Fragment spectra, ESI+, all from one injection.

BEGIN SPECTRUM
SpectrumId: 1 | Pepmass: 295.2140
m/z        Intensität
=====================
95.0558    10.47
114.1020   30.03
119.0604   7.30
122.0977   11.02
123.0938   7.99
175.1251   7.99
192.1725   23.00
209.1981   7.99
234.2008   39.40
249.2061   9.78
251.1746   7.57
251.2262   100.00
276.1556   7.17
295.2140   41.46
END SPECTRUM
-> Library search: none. Formula: undetermined. By mass alone: 122.0977 C8H12N+, 119.0604 C7H7N2+. Eluted at 3.2 min.

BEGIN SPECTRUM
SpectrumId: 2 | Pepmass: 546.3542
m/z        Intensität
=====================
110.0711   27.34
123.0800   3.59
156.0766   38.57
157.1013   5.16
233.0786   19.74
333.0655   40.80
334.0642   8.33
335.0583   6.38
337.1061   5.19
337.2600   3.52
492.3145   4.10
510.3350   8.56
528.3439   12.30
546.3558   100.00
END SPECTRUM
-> Ion formula probably C30H48N3O6+. Class: Steroids and steroid derivatives. Confidence 0.79. Eluted at 3.2 min.

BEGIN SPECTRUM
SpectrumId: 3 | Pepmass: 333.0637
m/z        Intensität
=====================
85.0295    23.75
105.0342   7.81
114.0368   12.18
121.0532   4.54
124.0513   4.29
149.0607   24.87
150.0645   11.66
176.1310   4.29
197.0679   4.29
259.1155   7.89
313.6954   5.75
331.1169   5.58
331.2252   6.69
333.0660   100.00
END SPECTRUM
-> Tentatively Sulfadimethoxine, COc1cc(NS(=O)(=O)c2ccc(N)cc2)nc(OC)n1 (C12H14N4O4S, [M+Na]+). Class: Benzene and substituted derivatives. This ion alone may not settle the call. Confidence 0.55. Eluted at 3.2 min.

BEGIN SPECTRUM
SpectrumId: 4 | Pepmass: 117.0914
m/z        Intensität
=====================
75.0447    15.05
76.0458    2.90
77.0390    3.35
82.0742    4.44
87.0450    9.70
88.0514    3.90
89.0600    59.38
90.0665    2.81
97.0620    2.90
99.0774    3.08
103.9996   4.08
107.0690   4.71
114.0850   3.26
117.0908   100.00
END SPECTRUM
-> Ion C6H13O2+, likely [M+H]+ of C6H12O2; structure open. This scan alone may not settle the call. Confidence 0.89. Eluted at 3.3 min.
Structure candidates for C6H12O2 [M+H]+, most likely first: 2-Methylvaleric Acid, CCCC(C)C(=O)O (0.14); 2-ethylbutyric acid, CCC(CC)C(=O)O (0.12); hexanoate, CCCCCC(=O)O (0.10); 2,2-dimethylbutyric acid, CCC(C)(C)C(=O)O (0.09); Butyl acetate, CCCCOC(C)=O (0.08); something else (0.47)

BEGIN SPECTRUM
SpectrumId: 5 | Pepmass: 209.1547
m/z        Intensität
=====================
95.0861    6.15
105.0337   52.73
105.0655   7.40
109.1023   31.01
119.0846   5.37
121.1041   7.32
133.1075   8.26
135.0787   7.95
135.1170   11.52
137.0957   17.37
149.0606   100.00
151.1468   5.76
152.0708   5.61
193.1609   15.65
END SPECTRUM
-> Ion formula probably C13H21O2+. Eluted at 3.3 min.

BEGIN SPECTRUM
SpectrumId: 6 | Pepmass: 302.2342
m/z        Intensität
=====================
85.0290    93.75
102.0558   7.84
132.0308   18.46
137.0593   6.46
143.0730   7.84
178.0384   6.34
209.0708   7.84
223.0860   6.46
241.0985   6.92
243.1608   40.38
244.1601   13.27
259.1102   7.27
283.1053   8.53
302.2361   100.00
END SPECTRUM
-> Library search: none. Formula candidates: C16H32NO4+ (37% of fragment height). Precursor loses C3H9N to 243.1608. By mass alone: 102.0558 C4H8NO2+, 85.0290 C4H5O2+. Eluted at 3.3 min.

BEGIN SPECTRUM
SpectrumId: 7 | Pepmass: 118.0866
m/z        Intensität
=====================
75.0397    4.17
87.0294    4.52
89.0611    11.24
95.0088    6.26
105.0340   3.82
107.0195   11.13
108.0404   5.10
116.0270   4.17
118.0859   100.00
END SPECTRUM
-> Ion formula probably C5H12NO2+. Eluted at 3.3 min.

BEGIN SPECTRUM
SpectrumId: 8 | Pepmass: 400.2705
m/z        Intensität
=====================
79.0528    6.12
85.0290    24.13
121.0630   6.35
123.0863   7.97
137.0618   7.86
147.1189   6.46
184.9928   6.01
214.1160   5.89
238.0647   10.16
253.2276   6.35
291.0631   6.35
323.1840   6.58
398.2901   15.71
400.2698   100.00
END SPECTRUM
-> Ion formula probably C21H38NO6+. Eluted at 3.3 min.

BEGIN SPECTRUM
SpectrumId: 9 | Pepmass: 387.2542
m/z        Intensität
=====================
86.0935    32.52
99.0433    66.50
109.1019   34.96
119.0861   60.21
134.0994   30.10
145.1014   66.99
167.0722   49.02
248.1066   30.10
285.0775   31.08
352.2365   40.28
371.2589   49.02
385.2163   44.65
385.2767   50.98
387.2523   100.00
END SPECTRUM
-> Composition C24H35O4+; not identified further. Some main peaks are unassigned, so the spectrum may be mixed. Eluted at 3.3 min.

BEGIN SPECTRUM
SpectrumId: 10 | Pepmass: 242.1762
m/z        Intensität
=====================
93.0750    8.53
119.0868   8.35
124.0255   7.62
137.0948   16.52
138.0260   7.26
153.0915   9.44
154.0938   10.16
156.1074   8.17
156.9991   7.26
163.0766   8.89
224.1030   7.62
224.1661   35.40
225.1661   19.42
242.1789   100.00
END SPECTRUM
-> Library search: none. Formula: undetermined. Precursor loses H2O to 224.1661. Eluted at 3.3 min.

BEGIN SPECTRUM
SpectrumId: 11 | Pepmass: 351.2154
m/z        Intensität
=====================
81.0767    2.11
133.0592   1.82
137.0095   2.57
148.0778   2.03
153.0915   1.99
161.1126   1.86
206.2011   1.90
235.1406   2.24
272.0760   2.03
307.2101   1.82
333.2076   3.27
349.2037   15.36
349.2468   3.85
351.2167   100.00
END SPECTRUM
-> Ion formula probably C18H32NaO5+. This scan alone may not settle the call. Eluted at 3.3 min.

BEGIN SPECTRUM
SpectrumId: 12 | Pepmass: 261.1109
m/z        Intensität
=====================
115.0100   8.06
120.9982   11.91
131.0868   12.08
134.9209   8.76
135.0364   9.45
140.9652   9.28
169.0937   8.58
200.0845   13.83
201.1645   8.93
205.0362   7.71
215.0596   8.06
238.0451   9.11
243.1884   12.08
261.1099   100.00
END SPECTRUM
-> Ion formula probably C13H18NaO4+. Eluted at 3.3 min.

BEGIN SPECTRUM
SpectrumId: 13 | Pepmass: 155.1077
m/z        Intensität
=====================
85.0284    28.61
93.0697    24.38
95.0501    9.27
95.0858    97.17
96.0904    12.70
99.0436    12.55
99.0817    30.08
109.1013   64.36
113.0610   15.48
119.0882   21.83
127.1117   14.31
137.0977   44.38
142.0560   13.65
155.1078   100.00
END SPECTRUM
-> Ion C9H15O2+, likely [M+H]+ of C9H14O2; structure open. Class: Lactones. This scan alone may not settle the call. Confidence 0.92. Eluted at 3.4 min.
Structure candidates for C9H14O2 [M+H]+, most likely first: Octahydrocoumarin, trans-(-)-, O=C1CCC2CCCCC2O1 (0.30); 5-pent-1-enyloxolan-2-one, CCCC=CC1CCC(=O)O1 (0.16); 5-(3-methylbut-1-enyl)oxolan-2-one, CC(C)C=CC1CCC(=O)O1 (0.04); 5-(2,2-dimethylcyclopropyl)oxolan-2-one, CC1(C)CC1C1CCC(=O)O1 (0.03); something else (0.47)

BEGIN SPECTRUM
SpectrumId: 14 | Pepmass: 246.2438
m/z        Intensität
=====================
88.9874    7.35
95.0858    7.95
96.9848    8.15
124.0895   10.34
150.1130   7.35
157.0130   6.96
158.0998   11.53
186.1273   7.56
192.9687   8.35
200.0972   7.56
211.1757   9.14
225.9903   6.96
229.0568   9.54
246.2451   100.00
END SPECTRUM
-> Ion formula probably C14H32NO2+. Eluted at 3.4 min.

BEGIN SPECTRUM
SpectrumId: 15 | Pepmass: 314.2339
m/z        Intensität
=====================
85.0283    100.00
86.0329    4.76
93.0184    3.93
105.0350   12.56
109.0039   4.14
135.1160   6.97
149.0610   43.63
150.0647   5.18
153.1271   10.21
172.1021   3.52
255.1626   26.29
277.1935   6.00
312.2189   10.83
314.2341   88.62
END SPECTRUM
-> Composition C17H32NO4+; not identified further. This scan alone may not settle the call. Confidence 0.94. Eluted at 3.4 min.

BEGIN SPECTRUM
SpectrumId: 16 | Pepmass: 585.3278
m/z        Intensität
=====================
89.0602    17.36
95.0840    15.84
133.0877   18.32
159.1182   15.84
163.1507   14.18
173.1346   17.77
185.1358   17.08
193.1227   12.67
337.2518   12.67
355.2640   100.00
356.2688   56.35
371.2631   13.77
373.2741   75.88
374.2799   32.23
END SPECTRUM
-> Tentatively Cholic acid glucuronide, CC(CCC(=O)O)C1CCC2C3C(O)CC4CC(OC5OC(C(=O)O)C(O)C(O)C5O)CCC4(C)C3CC(O)C12C or a related isomer (C30H48O11, [M+H]+). Eluted at 3.4 min.

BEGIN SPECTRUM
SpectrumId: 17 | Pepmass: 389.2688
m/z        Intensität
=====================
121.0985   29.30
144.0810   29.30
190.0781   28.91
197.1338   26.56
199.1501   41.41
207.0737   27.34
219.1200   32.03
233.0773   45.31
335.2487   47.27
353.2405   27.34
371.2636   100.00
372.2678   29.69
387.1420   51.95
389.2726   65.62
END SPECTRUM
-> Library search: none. Formula: undetermined. By mass alone: 144.0810 C10H10N+. Eluted at 3.4 min.

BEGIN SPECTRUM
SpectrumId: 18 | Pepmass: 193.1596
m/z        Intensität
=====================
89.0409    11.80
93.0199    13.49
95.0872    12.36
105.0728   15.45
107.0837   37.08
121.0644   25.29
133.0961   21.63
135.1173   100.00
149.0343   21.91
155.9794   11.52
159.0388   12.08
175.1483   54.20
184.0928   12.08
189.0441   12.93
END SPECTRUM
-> Composition C13H21O+; not identified further. Eluted at 3.4 min.

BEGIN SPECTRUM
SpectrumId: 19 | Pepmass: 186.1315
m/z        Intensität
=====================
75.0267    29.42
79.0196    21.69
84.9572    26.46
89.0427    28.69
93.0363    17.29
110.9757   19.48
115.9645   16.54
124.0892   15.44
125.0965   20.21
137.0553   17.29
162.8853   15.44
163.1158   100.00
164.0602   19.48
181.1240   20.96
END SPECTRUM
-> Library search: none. Formula: undetermined. Eluted at 3.4 min.

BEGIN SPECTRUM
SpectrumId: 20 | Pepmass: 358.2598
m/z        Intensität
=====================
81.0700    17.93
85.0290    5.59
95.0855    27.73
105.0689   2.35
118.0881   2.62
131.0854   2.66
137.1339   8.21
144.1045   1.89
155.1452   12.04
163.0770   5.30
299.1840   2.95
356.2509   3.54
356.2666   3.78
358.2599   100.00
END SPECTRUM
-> Ion formula probably C19H36NO5+. This scan alone may not settle the call. Confidence 0.85. Eluted at 3.5 min.

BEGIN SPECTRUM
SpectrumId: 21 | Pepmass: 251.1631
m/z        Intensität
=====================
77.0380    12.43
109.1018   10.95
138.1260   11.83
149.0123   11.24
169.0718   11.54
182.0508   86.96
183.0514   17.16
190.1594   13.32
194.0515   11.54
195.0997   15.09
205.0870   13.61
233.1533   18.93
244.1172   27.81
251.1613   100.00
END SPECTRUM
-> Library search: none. Formula: undetermined. Precursor loses H2O to 233.1533, C4H8 to 195.0997. By mass alone: 109.1018 C8H13+. Eluted at 3.5 min.

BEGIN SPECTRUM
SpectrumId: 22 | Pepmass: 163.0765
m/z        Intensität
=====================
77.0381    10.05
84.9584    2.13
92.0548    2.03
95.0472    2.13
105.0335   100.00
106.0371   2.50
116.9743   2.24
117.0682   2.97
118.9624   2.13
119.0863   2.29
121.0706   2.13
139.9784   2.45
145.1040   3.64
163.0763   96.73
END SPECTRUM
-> Composition C10H11O2+; not identified further. This scan alone may not settle the call. Confidence 0.95. Eluted at 3.5 min.
Structure candidates, most likely first: Benzoylacetone, CC(=O)CC(=O)c1ccccc1 as [M+H]+ (0.28); 2-hydroxypropyl benzoate, CC(O)COC(=O)c1ccccc1 as [M+H-H2O]+ (0.04); Allyl benzoate, C=CCOC(=O)c1ccccc1 as [M+H]+ (0.03); something else (0.65)

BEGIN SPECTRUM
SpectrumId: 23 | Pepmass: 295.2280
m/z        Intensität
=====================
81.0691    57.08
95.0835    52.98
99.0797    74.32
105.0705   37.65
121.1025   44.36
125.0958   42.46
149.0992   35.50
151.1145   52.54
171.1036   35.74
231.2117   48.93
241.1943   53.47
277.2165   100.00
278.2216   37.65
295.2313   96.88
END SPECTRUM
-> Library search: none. Formula: undetermined. Precursor loses H2O to 277.2165, CH2O2 + H2O to 231.2117. By mass alone: 105.0705 C8H9+. Eluted at 3.5 min.

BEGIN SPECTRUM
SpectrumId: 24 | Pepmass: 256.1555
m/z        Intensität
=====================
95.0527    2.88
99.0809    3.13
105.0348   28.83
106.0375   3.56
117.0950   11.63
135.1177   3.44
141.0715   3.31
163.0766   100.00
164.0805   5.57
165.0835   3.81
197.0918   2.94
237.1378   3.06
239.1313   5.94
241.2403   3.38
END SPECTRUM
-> Ion C13H22NO4+, likely [M+NH4]+ of C13H18O4; structure open. Class: Benzene and substituted derivatives. This scan alone may not settle the call. Confidence 0.90. Eluted at 3.6 min.

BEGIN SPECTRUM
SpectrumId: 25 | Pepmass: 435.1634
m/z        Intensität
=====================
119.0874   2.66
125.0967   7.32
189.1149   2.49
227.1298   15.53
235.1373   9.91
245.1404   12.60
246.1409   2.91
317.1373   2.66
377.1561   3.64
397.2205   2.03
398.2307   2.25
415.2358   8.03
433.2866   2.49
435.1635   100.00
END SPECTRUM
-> Ion C20H28NaO9+, likely [M+Na]+ of C20H28O9; structure open. This ion alone may not settle the call. Confidence 0.71. Eluted at 3.6 min.

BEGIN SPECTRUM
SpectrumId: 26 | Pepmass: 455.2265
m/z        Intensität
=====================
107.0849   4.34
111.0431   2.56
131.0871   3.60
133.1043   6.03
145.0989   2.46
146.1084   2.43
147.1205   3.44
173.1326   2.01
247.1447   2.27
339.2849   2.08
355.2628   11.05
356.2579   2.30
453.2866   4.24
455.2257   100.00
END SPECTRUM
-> Composition C21H36NaO9+; not identified further. This ion alone may not settle the call. Eluted at 3.7 min.

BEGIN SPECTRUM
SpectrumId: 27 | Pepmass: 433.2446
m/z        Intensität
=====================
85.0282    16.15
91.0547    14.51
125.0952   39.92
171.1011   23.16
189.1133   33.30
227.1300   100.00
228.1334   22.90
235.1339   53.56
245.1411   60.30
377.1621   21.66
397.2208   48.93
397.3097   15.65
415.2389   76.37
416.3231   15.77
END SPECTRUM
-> Ion formula probably C21H37O9+. This scan alone may not settle the call. Eluted at 3.7 min.

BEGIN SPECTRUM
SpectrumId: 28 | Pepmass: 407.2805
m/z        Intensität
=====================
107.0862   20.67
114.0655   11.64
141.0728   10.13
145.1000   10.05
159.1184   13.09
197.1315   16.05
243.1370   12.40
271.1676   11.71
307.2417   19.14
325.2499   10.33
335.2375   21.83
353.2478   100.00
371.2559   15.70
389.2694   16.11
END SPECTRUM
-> Composition C24H39O5+; not identified further. Class: Steroids and steroid derivatives. This scan alone may not settle the call. Confidence 0.98. Eluted at 3.7 min.
Structure candidates for C24H38O5 [M+H]+, most likely first: 3-alpha-7-beta-12-keto, CC(CCC(=O)O)C1CCC2C3C(O)CC4CC(O)CCC4(C)C3CC(=O)C12C (0.06); 3alpha,12beta-Dihydroxy-11-oxo-5beta-cholan-24-oic Acid, CC(CCC(=O)O)C1CCC2C3CCC4CC(O)CCC4(C)C3C(=O)C(O)C12C (0.04); something else (0.90)

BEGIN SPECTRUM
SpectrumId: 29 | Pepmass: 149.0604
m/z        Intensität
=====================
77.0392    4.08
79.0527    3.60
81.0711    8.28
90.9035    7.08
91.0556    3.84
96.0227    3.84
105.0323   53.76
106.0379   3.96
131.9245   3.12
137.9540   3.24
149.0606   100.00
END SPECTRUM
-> Ion C9H9O2+, likely [M+H]+ of C9H8O2; structure open. Eluted at 3.7 min.

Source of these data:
Sample origin: Homo sapiens
Instrument: maXis
Study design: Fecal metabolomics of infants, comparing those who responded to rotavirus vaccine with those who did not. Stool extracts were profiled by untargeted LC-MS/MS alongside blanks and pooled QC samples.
Material: stool
Treatment: antibiotic use: Never
Extract: 90% ethanol
Cesarean delivery: No
Clinical group: rotavirus vaccine responder
Title: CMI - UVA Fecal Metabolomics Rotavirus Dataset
